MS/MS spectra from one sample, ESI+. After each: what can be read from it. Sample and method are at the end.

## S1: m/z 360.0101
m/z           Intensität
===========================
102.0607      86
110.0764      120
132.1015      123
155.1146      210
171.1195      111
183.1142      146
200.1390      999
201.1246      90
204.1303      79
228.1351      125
Unknown. RT 2.8 min.

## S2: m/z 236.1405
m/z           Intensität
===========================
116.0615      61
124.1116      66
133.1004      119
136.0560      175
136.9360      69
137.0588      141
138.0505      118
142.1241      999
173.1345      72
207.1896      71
Small ions: 142.1241 C8H16NO+. RT 4.1 min.

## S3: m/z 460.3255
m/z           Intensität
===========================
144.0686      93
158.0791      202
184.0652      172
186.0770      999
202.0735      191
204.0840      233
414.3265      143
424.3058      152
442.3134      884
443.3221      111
Losses from the precursor: 2 H2O to 424.3058. RT 5.9 min.

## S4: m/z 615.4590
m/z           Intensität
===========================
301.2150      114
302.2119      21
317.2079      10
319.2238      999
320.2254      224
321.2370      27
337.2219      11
Ion formula C36H64NaO6+; adduct and structure open. RT 6.1 min.

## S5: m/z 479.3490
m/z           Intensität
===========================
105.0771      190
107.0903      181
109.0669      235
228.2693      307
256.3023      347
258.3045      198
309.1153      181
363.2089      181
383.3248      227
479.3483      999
Ion formula C30H48NaO3+; adduct and structure open. This ion alone may not settle the call. Much of the strong signal is not assigned to this ion. RT 7.2 min.

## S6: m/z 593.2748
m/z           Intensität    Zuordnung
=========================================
107.0918      43
109.1059      47
431.1828      47
460.2241      64            C27H30N3O4+
505.2200      90            C35H27N3O+•
507.2172      54
533.2491      378           C34H33N2O4+
534.2545      148
535.2499      52
593.2761      999           C35H37N4O5+ precursor
Tentative composition C35H37N4O5+. RT 7.6 min.

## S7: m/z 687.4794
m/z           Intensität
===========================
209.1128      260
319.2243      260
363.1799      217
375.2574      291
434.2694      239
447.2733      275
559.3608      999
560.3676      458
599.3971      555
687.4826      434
Unknown. RT 8.0 min.

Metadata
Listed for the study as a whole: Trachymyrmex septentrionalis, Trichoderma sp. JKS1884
Instrument: maXis
Material: fungus garden
Extract: dichloromethane:methanol 2:1
Time: day 2
Treatment: Trichoderma sp. JKS1884
Study: Trachymyrmex septentrionalis fungus garden - time-course colonization with JKS1884
